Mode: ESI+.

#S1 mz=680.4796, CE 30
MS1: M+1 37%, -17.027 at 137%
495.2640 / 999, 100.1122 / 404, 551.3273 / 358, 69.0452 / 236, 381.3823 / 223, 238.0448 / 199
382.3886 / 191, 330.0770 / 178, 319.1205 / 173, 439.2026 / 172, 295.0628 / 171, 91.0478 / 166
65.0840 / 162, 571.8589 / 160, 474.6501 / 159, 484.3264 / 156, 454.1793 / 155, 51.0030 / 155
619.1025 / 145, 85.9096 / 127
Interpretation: Tentative composition C42H67NO4P+. This ion alone may not settle the call. RT 18.0 min.

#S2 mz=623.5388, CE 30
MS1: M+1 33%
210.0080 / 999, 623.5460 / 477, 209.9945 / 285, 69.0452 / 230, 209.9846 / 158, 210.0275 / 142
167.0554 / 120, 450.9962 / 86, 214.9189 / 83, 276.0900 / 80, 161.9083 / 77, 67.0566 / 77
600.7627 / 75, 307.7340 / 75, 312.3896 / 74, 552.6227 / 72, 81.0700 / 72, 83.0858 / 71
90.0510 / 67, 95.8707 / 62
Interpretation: By mass alone: 83.0858 C6H11+, 81.0700 C6H9+, 69.0452 C3H5N2+. Formula: undetermined. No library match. RT 18.0 min.

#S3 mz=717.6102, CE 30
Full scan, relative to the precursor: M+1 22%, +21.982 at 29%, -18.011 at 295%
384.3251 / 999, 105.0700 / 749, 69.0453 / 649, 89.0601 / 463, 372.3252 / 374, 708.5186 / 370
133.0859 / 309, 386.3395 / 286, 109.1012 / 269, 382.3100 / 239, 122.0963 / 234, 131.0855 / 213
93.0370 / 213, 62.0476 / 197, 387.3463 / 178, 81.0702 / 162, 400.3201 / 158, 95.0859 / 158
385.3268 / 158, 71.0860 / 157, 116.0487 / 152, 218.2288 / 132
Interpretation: By mass alone: 133.0859 C6H13O3+, 131.0855 C10H11+, 122.0963 C8H12N+, 109.1012 C8H13+, 105.0700 C8H9+, 95.0859 C7H11+, 89.0601 C4H9O2+, 81.0702 C6H9+, 71.0860 C5H11+. Formula: undetermined. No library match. RT 18.0 min.

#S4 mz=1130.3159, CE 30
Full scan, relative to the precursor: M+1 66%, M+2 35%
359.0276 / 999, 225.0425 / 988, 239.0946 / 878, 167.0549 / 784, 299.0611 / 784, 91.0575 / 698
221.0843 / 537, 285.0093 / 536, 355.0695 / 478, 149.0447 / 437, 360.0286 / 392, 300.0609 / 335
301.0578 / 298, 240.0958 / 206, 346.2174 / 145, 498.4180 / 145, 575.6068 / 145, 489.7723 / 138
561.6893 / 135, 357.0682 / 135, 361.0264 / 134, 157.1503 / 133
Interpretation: Likely siloxane background ion. Confidence 0.95. RT 18.0 min.

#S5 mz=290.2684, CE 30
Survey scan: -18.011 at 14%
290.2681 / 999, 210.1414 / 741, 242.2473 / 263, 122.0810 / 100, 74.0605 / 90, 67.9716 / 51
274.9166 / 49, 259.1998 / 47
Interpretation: Tentative composition C16H36NO3+. RT 18.0 min.

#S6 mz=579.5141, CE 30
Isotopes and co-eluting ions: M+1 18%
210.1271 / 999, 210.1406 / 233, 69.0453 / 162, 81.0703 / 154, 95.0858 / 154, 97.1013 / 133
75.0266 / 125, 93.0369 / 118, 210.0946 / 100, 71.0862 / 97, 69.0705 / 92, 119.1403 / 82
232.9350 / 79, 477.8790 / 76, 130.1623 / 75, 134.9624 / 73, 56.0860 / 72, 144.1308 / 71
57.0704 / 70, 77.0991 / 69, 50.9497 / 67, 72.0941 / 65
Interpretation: By mass alone: 97.1013 C7H13+, 95.0858 C7H11+, 81.0703 C6H9+, 69.0453 C3H5N2+, 57.0704 C4H9+. Formula: undetermined. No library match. RT 18.0 min.

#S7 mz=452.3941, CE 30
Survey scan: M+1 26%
89.0600 / 999, 133.0858 / 793, 239.1488 / 226 C10H23O6+, 145.1221 / 123 C8H17O2+, 151.0965 / 120 C6H15O4+, 163.1319 / 113
155.0701 / 102 C8H11O3+, 177.1120 / 91, 217.1082 / 70, 224.8595 / 66, 55.0548 / 64 C4H7+, 57.0705 / 62 C4H9+
377.1278 / 61, 333.2406 / 60, 87.9702 / 60, 116.8557 / 60, 332.1178 / 55, 233.2190 / 54
85.0986 / 53, 63.9403 / 53, 196.9213 / 53, 193.1359 / 51
Interpretation: Likely formula C24H50O6 ([M+NH4]+, ion C24H54NO6+). Confidence 0.77. RT 18.0 min.
Possible structures for C24H50O6 [M+NH4]+ (probability): 0.15 CCCCCCCCCCCCCCOCCOCCOCCOCCOCCO; 0.09 CCCCCCCCCCOCCOCCOCCOCCOCCOCCCC; 0.76 something else

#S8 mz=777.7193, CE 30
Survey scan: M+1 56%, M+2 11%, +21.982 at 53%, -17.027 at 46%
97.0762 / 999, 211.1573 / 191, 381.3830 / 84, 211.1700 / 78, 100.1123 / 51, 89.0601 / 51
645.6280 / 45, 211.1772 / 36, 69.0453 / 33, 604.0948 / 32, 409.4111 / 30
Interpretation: By mass alone: 100.1123 C6H14N+, 97.0762 C5H9N2+, 89.0601 C4H9O2+. Formula: undetermined. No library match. RT 18.0 min.

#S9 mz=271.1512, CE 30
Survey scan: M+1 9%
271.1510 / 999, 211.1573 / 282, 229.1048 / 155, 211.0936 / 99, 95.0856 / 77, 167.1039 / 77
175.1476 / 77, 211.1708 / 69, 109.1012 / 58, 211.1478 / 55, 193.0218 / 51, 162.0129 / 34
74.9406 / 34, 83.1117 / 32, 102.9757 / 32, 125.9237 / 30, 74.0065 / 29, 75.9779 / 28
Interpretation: Precursor loses C3H6 to 229.1048. By mass alone: 109.1012 C8H13+, 95.0856 C7H11+. Formula: undetermined. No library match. RT 18.0 min.

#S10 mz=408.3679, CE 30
210.1278 / 999, 89.0600 / 651, 195.1224 / 443 C8H19O5+, 81.0189 / 401 CH5O4+, 133.0859 / 369, 210.1157 / 333
210.1081 / 330, 250.1767 / 133, 94.0266 / 128, 107.0705 / 124 C4H11O3+, 159.9545 / 107, 238.1405 / 107
177.1119 / 105, 101.9426 / 102, 304.3041 / 102, 71.0861 / 92 C5H11+, 395.0802 / 91, 94.0487 / 78
Interpretation: Composition C22H50NO5+; not identified further. Class: Organooxygen compounds. This scan alone may not settle the call. Confidence 0.97. The spectrum may be mixed. RT 18.0 min.

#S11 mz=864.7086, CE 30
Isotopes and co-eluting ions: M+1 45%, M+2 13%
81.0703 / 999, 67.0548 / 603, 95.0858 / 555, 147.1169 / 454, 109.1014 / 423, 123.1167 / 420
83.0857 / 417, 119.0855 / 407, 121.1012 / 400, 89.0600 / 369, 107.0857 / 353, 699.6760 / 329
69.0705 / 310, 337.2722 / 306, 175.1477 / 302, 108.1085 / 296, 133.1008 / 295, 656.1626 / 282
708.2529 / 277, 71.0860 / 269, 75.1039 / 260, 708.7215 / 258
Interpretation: By mass alone: 147.1169 C11H15+, 123.1167 C9H15+, 121.1012 C9H13+, 119.0855 C9H11+, 109.1014 C8H13+, 107.0857 C8H11+, 95.0858 C7H11+, 89.0600 C4H9O2+, 83.0857 C6H11+, 81.0703 C6H9+, 71.0860 C5H11+, 67.0548 C5H7+. Formula: undetermined. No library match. RT 18.1 min.

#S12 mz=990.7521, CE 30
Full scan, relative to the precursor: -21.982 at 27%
91.0545 / 999 C7H7+, 93.0701 / 956 C7H9+, 79.0546 / 839 C6H7+, 81.0703 / 768 C6H9+, 145.1010 / 685 C11H13+, 214.1129 / 672
133.1010 / 649 C10H13+, 131.0854 / 617 C10H11+, 117.0698 / 589 C9H9+, 105.0700 / 585 C8H9+, 95.0858 / 540 C7H11+, 119.0855 / 485 C9H11+
706.5928 / 412 C50H76NO+, 214.1002 / 411, 201.1632 / 373 C15H21+, 173.1325 / 337 C13H17+, 380.2252 / 254, 129.0696 / 251 C10H9+
143.0854 / 235 C11H11+, 185.1322 / 233 C14H17+, 203.1795 / 230 C15H23+, 161.1326 / 227 C12H17+
Interpretation: Tentative composition C65H100NO6+. Class: Glycerolipids. Confidence 0.87. RT 18.1 min.

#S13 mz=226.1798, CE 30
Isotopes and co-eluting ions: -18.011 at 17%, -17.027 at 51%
210.0954 / 999, 210.0827 / 754, 226.1796 / 461 C13H24NO2+ (precursor), 173.1323 / 456 C13H17+ (loss of 2 H2O + NH3), 81.0703 / 451 C6H9+ (loss of C7H15NO2), 95.0859 / 299 C7H11+ (loss of C6H13NO2)
107.0857 / 253 C8H11+ (loss of C5H13NO2), 180.1739 / 249 C12H22N+ (loss of CH2O2), 117.9799 / 222, 161.9695 / 220, 181.1694 / 219, 163.1479 / 217 C12H19+ (loss of CH5NO2)
131.0857 / 195 C10H11+ (loss of C3H13NO2), 89.0599 / 187, 143.9591 / 181, 131.0704 / 176, 83.0860 / 172 C6H11+ (loss of C7H13NO2), 209.1534 / 162 C13H21O2+ (loss of NH3)
117.0163 / 153, 67.0548 / 147 C5H7+ (loss of C8H17NO2), 149.1322 / 138 C11H17+ (loss of C2H7NO2), 93.0701 / 131 C7H9+ (loss of C6H15NO2)
Interpretation: Composition C13H24NO2+; not identified further. Confidence 0.98. RT 18.1 min.

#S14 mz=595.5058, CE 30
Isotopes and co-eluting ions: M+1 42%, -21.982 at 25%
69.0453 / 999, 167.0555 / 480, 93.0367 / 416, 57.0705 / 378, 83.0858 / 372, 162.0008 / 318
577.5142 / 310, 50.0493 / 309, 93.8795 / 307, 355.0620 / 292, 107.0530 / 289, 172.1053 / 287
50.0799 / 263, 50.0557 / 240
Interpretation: By mass alone: 83.0858 C6H11+, 69.0453 C3H5N2+. Formula: undetermined. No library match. RT 18.1 min.

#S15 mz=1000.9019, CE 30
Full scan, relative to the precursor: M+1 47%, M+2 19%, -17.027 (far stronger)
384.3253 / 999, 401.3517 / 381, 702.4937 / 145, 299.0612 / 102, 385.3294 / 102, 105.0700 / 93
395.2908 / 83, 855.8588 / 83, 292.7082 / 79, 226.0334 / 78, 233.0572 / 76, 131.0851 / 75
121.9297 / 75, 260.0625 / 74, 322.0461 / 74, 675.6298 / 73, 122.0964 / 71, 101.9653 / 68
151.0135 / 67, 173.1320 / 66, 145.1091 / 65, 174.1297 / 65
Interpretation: By mass alone: 122.0964 C8H12N+, 105.0700 C8H9+. Formula: undetermined. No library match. RT 18.1 min.

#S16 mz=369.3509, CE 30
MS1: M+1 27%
147.1165 / 999 C11H15+, 369.3498 / 779 C27H45+ (precursor), 161.1321 / 609 C12H17+, 128.1433 / 597, 95.0858 / 548 C7H11+, 196.1697 / 539
214.2735 / 459, 135.1166 / 390 C10H15+, 83.0860 / 378 C6H11+, 81.0702 / 340 C6H9+, 245.2103 / 333, 245.2248 / 320
250.7737 / 310
Interpretation: Tentative composition C27H45+. This spectrum alone may not be enough to confirm it. Confidence 0.60. RT 18.1 min.

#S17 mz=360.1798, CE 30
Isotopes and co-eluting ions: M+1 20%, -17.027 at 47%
163.0751 / 999 C10H11O2+ (loss of C10H15NO3), 105.0338 / 293 C7H5O+, 269.0574 / 109, 129.9622 / 94, 116.9129 / 88, 224.2440 / 86
204.1230 / 83 C9H18NO4+ (loss of C11H8O), 65.0819 / 81, 66.9944 / 77, 118.8495 / 76, 78.0821 / 71
Interpretation: Tentative composition C20H26NO5+. Confidence 0.76. RT 18.1 min.
Possible structures for C20H22O5 [M+NH4]+ (probability): 0.23 Di(propylene glycol) dibenzoate, CC(COCC(C)OC(=O)c1ccccc1)OC(=O)c1ccccc1; 0.13 2-(2-benzoyloxypropoxy)propyl benzoate, CC(COC(=O)c1ccccc1)OCC(C)OC(=O)c1ccccc1; 0.64 something else

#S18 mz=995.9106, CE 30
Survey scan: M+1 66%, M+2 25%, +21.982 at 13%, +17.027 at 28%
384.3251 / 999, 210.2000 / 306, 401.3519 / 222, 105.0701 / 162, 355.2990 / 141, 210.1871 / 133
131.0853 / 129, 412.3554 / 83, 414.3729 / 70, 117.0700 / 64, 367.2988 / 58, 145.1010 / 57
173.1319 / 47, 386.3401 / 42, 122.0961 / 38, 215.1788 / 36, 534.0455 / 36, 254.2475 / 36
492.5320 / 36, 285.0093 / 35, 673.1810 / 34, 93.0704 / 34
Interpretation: By mass alone: 145.1010 C11H13+, 131.0853 C10H11+, 117.0700 C9H9+, 105.0701 C8H9+. Formula: undetermined. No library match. RT 18.1 min.

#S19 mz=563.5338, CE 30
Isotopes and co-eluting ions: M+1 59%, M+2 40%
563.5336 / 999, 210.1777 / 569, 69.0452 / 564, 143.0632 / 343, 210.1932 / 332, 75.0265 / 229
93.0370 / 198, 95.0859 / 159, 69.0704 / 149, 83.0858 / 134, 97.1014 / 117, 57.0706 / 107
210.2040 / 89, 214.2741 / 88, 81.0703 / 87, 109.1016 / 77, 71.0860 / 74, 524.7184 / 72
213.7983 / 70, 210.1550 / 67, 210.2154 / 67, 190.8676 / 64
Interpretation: By mass alone: 109.1016 C8H13+, 97.1014 C7H13+, 95.0859 C7H11+, 83.0858 C6H11+, 81.0703 C6H9+, 71.0860 C5H11+, 69.0704 C5H9+, 69.0452 C3H5N2+. Formula: undetermined. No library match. RT 18.1 min.

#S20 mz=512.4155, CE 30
89.0601 / 999 C4H9O2+, 133.0857 / 541 C6H13O3+, 133.0646 / 473 C9H9O+, 107.0494 / 213 C7H7O+, 147.0804 / 202 C10H11O+, 91.0546 / 190 C7H7+
177.1117 / 147 C8H17O4+, 354.1003 / 116, 435.8625 / 115, 76.8715 / 110, 85.9682 / 100, 189.7995 / 100
Interpretation: Tentative composition C26H58NO8+. This spectrum alone may not be enough to confirm it. Confidence 0.74. The spectrum may be mixed. RT 18.1 min.
Possible structures for C26H54O8 [M+NH4]+ (probability): 0.45 Dodecylheptaglycol, CCCCCCCCCCCCOCCOCCOCCOCCOCCOCCOCCO; 0.55 something else

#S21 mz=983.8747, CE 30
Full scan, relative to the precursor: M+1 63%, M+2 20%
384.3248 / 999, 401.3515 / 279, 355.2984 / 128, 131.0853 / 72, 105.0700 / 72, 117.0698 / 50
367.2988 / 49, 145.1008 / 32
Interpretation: By mass alone: 131.0853 C10H11+, 117.0698 C9H9+, 105.0700 C8H9+. Formula: undetermined. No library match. RT 18.1 min.

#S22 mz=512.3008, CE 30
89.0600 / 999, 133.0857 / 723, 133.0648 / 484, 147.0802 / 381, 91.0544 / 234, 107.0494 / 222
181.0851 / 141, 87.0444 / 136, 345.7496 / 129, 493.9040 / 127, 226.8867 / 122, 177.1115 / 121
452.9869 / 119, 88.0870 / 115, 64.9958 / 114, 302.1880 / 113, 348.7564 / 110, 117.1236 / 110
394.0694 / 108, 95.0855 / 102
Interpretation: By mass alone: 147.0802 C10H11O+, 133.0857 C6H13O3+, 107.0494 C7H7O+, 95.0855 C7H11+, 91.0544 C7H7+, 89.0600 C4H9O2+, 88.0870 C3H10N3+, 87.0444 C4H7O2+. Formula: undetermined. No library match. The spectrum may be mixed. RT 18.1 min.

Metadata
MS platform: Thermo Q Exactive HF-X Orbitrap
Method: reversed phase C30, polarity switching
Run type: pooled QC
Sample: sample source: Plasma VLDL Fraction; chromatography: Reversed phase; Thermo Accucore C30 (150 x 2.1 mm, 2.6 µm); material: Blood (plasma); sec fraction: QC Pool
Study: Lipidomics characterization from plasma VLDL fractions isolated from human PNPLA3 wild type and human PNPLA3(I148M) knock in mice.
Accession: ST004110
